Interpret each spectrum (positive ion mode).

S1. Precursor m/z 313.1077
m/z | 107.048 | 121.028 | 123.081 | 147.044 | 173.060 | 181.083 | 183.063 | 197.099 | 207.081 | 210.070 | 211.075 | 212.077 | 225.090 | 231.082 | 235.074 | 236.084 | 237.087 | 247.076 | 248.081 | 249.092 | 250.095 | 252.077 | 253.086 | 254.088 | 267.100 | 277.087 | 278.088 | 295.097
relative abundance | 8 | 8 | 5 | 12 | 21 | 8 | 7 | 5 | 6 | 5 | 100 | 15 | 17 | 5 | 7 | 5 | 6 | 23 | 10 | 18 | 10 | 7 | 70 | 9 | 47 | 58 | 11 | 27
annotation | - | C7H5O2+ | - | C9H7O2+ | C11H9O2+ | - | - | - | C15H11O+ | - | C14H11O2+ | - | C15H13O2+ loss of C3H4O3 | - | - | - | - | - | - | - | - | - | C16H13O3+ loss of C2H4O2 | - | C17H15O3+ loss of CH2O2 | - | - | C18H15O4+ loss of H2O
Identity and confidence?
Likely formula C18H16O5 ([M+H]+, ion C18H17O5+). RT 3.9 min.

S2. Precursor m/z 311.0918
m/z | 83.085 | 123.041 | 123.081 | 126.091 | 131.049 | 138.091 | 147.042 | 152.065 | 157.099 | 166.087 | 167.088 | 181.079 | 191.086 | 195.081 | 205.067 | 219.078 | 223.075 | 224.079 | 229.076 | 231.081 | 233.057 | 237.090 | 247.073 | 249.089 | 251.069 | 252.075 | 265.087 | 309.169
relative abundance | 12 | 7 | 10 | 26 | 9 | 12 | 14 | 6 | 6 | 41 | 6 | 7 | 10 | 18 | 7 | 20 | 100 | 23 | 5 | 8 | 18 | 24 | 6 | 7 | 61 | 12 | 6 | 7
annotation | - | - | - | - | C9H7O+ | - | - | - | - | - | - | - | - | C14H11O+ | - | - | C15H11O2+ loss of C3H4O3 | - | - | C17H11O+ loss of CH4O4 | - | C16H13O2+ loss of C2H2O3 | - | - | C16H11O3+ loss of C2H4O2 | - | - | -
Annotation?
Best ion formula, uncertain: C18H15O5+. The call may need more than this one scan. RT 4.1 min.

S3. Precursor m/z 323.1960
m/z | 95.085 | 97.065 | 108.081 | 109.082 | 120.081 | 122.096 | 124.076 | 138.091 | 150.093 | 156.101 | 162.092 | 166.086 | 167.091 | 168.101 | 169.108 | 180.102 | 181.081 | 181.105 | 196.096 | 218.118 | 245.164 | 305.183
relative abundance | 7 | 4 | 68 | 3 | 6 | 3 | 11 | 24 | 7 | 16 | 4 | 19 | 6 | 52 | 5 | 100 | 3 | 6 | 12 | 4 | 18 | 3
annotation | C7H11+ | C6H9O+ | C7H10N+ | - | C8H10N+ | - | C7H10NO+ | C8H12NO+ | - | - | - | C9H12NO2+ | - | C9H14NO2+ | - | C10H14NO2+ | - | - | C10H14NO3+ | - | C15H21N2O+ loss of C2H6O3 | -
What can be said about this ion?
Best ion formula, uncertain: C17H27N2O4+. RT 4.2 min.

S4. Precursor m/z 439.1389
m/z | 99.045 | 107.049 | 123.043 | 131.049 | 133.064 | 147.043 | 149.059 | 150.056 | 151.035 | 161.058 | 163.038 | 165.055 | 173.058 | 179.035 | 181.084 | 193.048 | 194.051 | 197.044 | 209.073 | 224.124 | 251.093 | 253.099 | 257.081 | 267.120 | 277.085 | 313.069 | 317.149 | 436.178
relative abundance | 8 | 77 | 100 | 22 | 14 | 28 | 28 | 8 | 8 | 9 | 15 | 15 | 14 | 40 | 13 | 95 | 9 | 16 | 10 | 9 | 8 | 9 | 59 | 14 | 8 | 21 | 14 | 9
annotation | - | C7H7O+ | - | C9H7O+ | C9H9O+ | C9H7O2+ | C9H9O2+ | - | - | - | C9H7O3+ | C9H9O3+ | - | C9H7O4+ | - | C10H9O4+ | - | C9H9O5+ | - | - | - | - | C15H13O4+ | - | C18H13O3+ | - | - | -
Which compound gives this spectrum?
Likely formula C24H22O8 ([M+H]+, ion C24H23O8+). RT 4.2 min.

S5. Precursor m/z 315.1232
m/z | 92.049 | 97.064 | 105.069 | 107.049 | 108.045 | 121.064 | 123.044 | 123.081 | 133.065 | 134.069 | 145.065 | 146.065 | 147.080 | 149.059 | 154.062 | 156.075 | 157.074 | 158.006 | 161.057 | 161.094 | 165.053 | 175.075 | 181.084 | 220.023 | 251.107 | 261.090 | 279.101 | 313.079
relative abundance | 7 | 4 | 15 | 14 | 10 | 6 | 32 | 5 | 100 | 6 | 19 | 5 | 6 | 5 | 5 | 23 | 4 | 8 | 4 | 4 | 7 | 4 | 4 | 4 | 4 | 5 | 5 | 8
annotation | - | C6H9O+ | C8H9+ | C7H7O+ | - | C8H9O+ | - | - | C9H9O+ | - | C10H9O+ | - | C10H11O+ | C9H9O2+ | - | - | - | - | - | - | - | - | - | - | C17H15O2+ loss of CH2O2 + H2O | - | C18H15O3+ loss of 2 H2O | -
Which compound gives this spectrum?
Tentatively 6-Hydroxyenterolactone, O=C1OCC(Cc2cccc(O)c2)C1Cc1cc(O)ccc1O or a related isomer (C18H18O5, [M+H]+). Class: Furanoid lignans. RT 4.3 min.
Chance of each structure for C18H18O5 [M+H]+: 5-Hydroxyenterolactone, O=C1OCC(Cc2cccc(O)c2)C1Cc1cc(O)cc(O)c1: 0.26 | 4'-Hydroxyenterolactone, O=C1OCC(Cc2ccc(O)c(O)c2)C1Cc1cccc(O)c1: 0.10 | 4-Hydroxyenterolactone, O=C1OCC(Cc2cccc(O)c2)C1Cc1ccc(O)c(O)c1: 0.08 | 6'-Hydroxyenterolactone, O=C1OCC(Cc2cc(O)ccc2O)C1Cc1cccc(O)c1: 0.04 | 6-Hydroxyenterolactone, O=C1OCC(Cc2cccc(O)c2)C1Cc1cc(O)ccc1O: 0.04 | something else: 0.48

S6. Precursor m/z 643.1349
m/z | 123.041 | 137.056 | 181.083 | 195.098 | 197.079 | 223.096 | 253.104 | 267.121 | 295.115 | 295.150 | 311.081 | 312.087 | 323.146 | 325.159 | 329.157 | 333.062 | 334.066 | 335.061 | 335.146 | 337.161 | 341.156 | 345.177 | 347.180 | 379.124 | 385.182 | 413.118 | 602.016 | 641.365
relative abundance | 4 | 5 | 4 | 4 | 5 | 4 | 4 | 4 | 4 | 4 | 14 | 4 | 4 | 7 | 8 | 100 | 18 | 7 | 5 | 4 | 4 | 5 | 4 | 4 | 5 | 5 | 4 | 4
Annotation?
Best ion formula, uncertain: C24H28N8NaO8S2+. A better scan would help confirm this. RT 4.4 min.

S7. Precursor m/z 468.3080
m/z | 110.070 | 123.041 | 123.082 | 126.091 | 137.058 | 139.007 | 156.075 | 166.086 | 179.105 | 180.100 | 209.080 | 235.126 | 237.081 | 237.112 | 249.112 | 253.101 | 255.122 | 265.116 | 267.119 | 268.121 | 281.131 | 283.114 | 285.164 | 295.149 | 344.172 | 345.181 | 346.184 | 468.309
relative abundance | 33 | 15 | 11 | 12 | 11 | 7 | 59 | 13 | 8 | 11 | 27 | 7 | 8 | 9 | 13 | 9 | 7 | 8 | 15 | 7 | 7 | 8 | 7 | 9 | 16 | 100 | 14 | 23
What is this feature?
Best ion formula, uncertain: C24H42N3O6+. A better scan would help confirm this. RT 4.5 min.

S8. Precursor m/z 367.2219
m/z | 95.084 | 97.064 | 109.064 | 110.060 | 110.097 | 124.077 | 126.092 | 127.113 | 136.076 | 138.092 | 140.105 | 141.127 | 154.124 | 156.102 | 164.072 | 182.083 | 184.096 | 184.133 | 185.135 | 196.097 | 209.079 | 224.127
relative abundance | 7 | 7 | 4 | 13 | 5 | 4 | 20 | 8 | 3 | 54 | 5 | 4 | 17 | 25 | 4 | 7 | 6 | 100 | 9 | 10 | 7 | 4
annotation | - | C6H9O+ | - | C6H8NO+ | - | - | C7H12NO+ | - | - | C8H12NO+ | - | C9H17O+ | - | C8H14NO2+ | - | - | C9H14NO3+ | C10H18NO2+ | - | C10H14NO3+ | - | -
Annotation?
Likely formula C19H30N2O5 ([M+H]+, ion C19H31N2O5+). A better scan would help confirm this. RT 4.5 min.

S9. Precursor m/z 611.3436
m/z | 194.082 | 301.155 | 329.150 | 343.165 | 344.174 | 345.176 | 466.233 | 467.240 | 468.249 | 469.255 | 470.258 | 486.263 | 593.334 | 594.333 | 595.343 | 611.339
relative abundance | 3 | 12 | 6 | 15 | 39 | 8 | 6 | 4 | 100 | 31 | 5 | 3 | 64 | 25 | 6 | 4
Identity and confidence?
Likely formula C33H46N4O7 ([M+H]+, ion C33H47N4O7+). RT 4.5 min.

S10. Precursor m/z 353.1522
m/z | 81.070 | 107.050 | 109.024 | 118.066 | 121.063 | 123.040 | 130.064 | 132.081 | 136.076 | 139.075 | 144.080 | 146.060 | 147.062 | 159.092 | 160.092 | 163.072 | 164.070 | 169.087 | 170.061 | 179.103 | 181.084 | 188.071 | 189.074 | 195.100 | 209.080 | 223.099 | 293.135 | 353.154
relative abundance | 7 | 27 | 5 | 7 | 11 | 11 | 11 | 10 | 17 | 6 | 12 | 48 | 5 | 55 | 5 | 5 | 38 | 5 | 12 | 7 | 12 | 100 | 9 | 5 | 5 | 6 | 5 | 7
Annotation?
Low-mass fragments fit 159.092 C10H11N2+, 132.081 C9H10N+. Commonly read as 159.092 (tryptophan immonium), though other structures fit. Formula: undetermined. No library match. RT 4.5 min.

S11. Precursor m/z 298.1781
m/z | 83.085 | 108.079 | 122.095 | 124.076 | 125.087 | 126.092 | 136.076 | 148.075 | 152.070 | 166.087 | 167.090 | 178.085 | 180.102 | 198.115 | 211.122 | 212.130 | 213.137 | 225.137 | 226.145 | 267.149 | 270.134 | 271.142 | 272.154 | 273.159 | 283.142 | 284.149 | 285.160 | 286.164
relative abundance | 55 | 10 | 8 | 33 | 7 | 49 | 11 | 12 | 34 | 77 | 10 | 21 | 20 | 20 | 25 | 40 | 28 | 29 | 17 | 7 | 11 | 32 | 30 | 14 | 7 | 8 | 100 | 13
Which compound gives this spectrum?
Low-mass fragments fit 152.070 C8H10NO2+, 136.076 C8H10NO+, 126.092 C7H12NO+, 124.076 C7H10NO+, 83.085 C6H11+. Formula: undetermined. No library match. RT 4.7 min.

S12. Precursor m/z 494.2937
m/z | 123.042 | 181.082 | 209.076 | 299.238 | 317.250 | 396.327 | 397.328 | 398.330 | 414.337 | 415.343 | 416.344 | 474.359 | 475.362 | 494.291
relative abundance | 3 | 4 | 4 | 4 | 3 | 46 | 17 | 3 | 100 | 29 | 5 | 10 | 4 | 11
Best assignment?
Composition C27H44NO5S+; not identified further. RT 4.7 min.

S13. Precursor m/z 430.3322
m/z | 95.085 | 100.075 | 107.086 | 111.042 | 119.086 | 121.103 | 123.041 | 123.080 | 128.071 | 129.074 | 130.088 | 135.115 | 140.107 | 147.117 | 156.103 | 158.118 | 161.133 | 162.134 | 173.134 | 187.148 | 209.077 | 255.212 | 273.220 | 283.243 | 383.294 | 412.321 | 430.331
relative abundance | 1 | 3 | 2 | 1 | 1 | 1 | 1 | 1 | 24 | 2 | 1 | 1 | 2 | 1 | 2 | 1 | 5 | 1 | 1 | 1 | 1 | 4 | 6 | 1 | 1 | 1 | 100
annotation | C7H11+ | C5H10NO+ | C8H11+ | - | C9H11+ | - | - | - | C6H10NO2+ | - | - | - | C8H14NO+ | C11H15+ | - | C8H16NO2+ | C12H17+ | - | - | C14H19+ | - | - | C19H29O+ | - | C26H39O2+ loss of CH5NO | C27H42NO2+ loss of H2O | precursor
What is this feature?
Likely formula C27H43NO3 ([M+H]+, ion C27H44NO3+). RT 4.8 min.

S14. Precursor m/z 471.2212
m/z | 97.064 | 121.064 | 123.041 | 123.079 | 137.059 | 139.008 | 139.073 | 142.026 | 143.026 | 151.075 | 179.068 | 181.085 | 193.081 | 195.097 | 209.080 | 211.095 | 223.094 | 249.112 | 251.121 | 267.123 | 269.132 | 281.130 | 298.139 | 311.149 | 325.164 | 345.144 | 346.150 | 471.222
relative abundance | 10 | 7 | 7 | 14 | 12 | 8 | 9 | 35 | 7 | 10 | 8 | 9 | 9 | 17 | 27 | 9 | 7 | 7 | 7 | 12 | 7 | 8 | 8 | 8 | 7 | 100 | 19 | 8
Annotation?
Formula: undetermined. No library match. RT 4.8 min.

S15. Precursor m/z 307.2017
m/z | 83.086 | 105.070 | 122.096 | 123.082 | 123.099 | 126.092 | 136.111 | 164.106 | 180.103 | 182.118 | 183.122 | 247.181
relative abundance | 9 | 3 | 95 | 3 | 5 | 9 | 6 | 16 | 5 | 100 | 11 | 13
annotation | C6H11+ | - | C8H12N+ | - | - | C7H12NO+ | C9H14N+ | C10H14NO+ | - | C10H16NO2+ | - | C15H23N2O+ loss of C2H4O2
Identity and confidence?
Best ion formula, uncertain: C17H27N2O3+. RT 4.9 min.

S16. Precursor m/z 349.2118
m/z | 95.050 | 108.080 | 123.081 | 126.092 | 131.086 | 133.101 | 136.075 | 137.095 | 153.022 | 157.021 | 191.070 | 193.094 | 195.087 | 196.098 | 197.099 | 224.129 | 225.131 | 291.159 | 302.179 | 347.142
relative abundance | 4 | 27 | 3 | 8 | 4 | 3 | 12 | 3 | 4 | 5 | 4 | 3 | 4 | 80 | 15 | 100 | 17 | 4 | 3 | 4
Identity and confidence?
Low-mass fragments fit 136.075 C8H10NO+, 108.080 C7H10N+. Formula: undetermined. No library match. RT 4.9 min.

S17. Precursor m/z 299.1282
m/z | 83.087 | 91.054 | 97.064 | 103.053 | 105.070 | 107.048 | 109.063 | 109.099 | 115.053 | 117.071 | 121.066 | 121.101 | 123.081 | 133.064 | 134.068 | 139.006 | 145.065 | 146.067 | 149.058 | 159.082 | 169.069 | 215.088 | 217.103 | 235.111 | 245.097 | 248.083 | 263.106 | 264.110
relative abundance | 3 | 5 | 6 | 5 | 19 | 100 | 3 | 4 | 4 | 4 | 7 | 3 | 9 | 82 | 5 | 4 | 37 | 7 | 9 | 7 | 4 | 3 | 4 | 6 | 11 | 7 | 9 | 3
annotation | - | C7H7+ benzyl/tropylium | C6H9O+ | - | C8H9+ | C7H7O+ (piece *Cc1cccc(O)c1) | - | - | - | - | - | - | - | C9H9O+ | - | - | C10H9O+ | - | - | - | - | - | - | C17H15O+ loss of CH2O2 + H2O | - | - | C18H15O2+ loss of 2 H2O | -
Identity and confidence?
[M+H]+ of C18H18O4, probably Enterolactone, O=C1OCC(Cc2cccc(O)c2)C1Cc1cccc(O)c1. Class: Furanoid lignans. RT 4.9 min.
Chance of each structure for C18H18O4 [M+H]+: Enterolactone, O=C1OCC(Cc2cccc(O)c2)C1Cc1cccc(O)c1: 0.86 | something else: 0.14

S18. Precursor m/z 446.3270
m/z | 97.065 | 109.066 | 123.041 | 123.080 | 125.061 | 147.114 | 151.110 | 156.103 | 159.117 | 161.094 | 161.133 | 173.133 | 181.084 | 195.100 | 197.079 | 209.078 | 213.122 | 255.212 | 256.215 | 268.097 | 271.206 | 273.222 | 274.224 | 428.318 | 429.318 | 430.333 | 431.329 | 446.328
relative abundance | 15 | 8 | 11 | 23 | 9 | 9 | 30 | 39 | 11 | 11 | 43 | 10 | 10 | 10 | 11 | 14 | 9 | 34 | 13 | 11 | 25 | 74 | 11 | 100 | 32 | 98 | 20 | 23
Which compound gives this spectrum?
Composition C27H44NO4+; not identified further. A better scan would help confirm this. RT 5.0 min.

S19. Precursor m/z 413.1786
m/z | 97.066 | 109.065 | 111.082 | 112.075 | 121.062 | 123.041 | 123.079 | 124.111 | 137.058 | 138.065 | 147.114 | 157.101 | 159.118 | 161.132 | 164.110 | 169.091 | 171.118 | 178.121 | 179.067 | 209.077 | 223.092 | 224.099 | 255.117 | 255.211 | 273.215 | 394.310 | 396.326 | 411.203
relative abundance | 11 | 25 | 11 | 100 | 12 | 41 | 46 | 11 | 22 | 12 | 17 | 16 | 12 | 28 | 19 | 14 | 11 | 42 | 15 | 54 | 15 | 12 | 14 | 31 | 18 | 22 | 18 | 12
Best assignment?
Low-mass fragments fit 161.132 C12H17+, 157.101 C12H13+, 109.065 C7H9O+. Formula: undetermined. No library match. RT 5.1 min.

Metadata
Source given for the study: Homo sapiens
Instrument: maXis
Method: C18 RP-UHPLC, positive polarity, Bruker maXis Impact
Extract: ethanol
Study: CIAO C18-LC-MS/MS Positive Polarity
Repository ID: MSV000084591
